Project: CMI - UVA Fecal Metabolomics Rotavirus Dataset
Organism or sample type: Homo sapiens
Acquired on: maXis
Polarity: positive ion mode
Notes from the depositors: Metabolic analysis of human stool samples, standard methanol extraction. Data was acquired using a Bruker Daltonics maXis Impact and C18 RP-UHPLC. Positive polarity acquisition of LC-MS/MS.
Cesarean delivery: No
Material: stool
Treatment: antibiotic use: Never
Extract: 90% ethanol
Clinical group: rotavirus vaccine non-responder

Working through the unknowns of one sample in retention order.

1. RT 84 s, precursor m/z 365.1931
126.057  18.0;
164.106  24.9;
203.142  20.4;
230.143  25.3 (C14H18N2O+•);
281.151  100.0 (C14H21N2O4+ (CH8O4 lost));
311.162  42.9 (C15H23N2O5+ (3 H2O lost));
327.161  16.1;
329.172  84.6 (C15H25N2O6+ (2 H2O lost));
347.180  30.6;
365.195  18.0 (C15H29N2O8+ precursor)
Ion formula C15H29N2O8+; adduct and structure open. A better scan would help confirm this. (p = 0.91)

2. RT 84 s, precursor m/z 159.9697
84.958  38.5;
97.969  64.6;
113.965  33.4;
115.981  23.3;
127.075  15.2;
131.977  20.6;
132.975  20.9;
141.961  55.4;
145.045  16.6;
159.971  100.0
Reads as inorganic or metal-containing ion. (p = 0.65)

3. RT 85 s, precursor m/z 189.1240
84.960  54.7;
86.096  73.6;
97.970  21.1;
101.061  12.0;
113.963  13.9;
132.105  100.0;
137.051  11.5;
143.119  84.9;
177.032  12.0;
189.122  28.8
Ion formula C8H17N2O3+; adduct and structure open. Some main peaks are unassigned, so the spectrum may be mixed.

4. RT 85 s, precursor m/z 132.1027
84.962  6.3;
86.021  3.5;
86.097  100.0 (C5H12N+ (CH2O2 lost));
86.992  2.9;
87.102  5.3;
89.021  4.2;
112.993  3.0;
113.061  5.3;
113.964  10.1;
132.101  10.0
Tentatively Leucine, CC(C)CC(N)C(=O)O or a related isomer (C6H13NO2, [M+H]+). Likely class: Carboxylic acids and derivatives. A better scan would help confirm this. (p = 0.57).
Candidates for C6H13NO2 [M+H]+, with the chance of each: Leucine, CC(C)CC(N)C(=O)O (0.57) | Isoleucine, CCC(C)C(N)C(=O)O (0.05) | something else (0.38)

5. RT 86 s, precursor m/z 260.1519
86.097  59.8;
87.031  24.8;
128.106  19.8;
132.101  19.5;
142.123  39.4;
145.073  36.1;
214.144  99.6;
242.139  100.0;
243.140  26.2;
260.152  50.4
Fragments with one fitting formula: 142.123 C8H16NO+, 86.097 C5H12N+.

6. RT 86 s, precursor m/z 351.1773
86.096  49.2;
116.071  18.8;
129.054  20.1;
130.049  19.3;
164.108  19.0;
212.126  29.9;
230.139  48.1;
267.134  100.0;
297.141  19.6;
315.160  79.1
Best ion formula, uncertain: C14H27N2O8+.

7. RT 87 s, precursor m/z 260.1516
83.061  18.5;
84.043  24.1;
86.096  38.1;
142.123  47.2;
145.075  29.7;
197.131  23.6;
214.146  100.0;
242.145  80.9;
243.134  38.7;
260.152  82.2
Ion formula C12H22NO5+; adduct and structure open. A better scan would help confirm this.

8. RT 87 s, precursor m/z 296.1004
135.030  25.3;
152.057  75.6;
153.040  13.5 (C5H5N4O2+);
192.089  27.8 (C8H10N5O+);
230.141  12.4;
234.104  11.8;
262.108  11.2;
276.148  44.3;
280.117  12.4;
296.100  100.0 (C11H14N5O5+ precursor)
Ion C11H14N5O5+, likely [M+H]+ of C11H13N5O5; structure open. (p = 0.72)

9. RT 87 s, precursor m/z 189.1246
84.960  48.0;
86.097  42.8 (C5H12N+);
97.967  6.8;
100.077  7.3;
132.102  100.0 (C6H14NO2+ (C2H3NO lost));
142.122  9.1;
142.999  7.3;
143.118  52.3 (C7H15N2O+ (CH2O2 lost));
159.966  7.0;
189.127  9.6
Tentatively Gly-Leu, CC(C)CC(NC(=O)CN)C(=O)O or a related isomer (C8H16N2O3, [M+H]+). (p = 0.58).
Candidates for C8H16N2O3 [M+H]+, with the chance of each: Gly-Leu, CC(C)CC(NC(=O)CN)C(=O)O (0.58) | Gly-Ile, CCC(C)C(NC(=O)CN)C(=O)O (0.08) | H-Gly-NLE-OH, CCCCC(NC(=O)CN)C(=O)O (0.04) | something else (0.30)

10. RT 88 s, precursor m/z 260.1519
84.044  21.1 (C4H6NO+);
86.097  47.8 (C5H12N+);
87.032  31.1;
132.104  35.4;
142.123  47.7 (C8H16NO+);
145.074  52.3;
214.145  100.0 (C11H20NO3+ (CH2O2 lost));
242.143  79.8;
243.135  26.8;
260.151  83.0 (C12H22NO5+ precursor)
Best ion formula, uncertain: C12H22NO5+. (p = 0.73)

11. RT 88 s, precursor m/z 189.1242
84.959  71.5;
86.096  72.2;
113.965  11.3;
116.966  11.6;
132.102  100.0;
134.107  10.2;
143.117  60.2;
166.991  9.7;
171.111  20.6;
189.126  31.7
Tentatively Gly-Leu, CC(C)CC(NC(=O)CN)C(=O)O or a related isomer (C8H16N2O3, [M+H]+).

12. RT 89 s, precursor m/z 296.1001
131.058  8.0;
135.030  29.0;
152.057  100.0;
153.042  20.8 (C5H5N4O2+);
192.089  28.9 (C8H10N5O+);
234.111  12.6;
262.111  19.2;
276.150  13.9;
280.119  27.8;
296.099  93.9 (C11H14N5O5+ precursor)
Ion C11H14N5O5+, likely [M+H]+ of C11H13N5O5; structure open. (p = 0.73)

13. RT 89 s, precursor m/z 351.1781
164.109  24.2;
187.106  11.8;
203.109  10.9;
212.126  17.8;
215.143  11.6;
267.135  100.0 (C13H19N2O4+ (CH8O4 lost));
268.134  13.2;
274.044  9.9;
295.182  10.9;
315.156  30.8 (C14H23N2O6+ (2 H2O lost))
Best ion formula, uncertain: C14H27N2O8+. A better scan would help confirm this. (p = 0.83)

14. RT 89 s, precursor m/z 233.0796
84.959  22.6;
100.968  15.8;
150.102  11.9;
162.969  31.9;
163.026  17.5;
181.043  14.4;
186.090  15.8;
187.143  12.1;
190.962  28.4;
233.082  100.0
Fragments with one fitting formula: 150.102 C8H12N3+.

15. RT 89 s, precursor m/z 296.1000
135.031  14.5 (C5H3N4O+);
152.057  66.8 (C5H6N5O+);
153.044  5.9;
153.058  5.5;
192.090  19.3 (C8H10N5O+);
234.113  13.0;
262.106  21.4;
276.147  9.6;
280.119  27.9;
296.102  100.0 (C11H14N5O5+ precursor)
Ion C11H14N5O5+, likely [M+H]+ of C11H13N5O5; structure open. (p = 0.72)
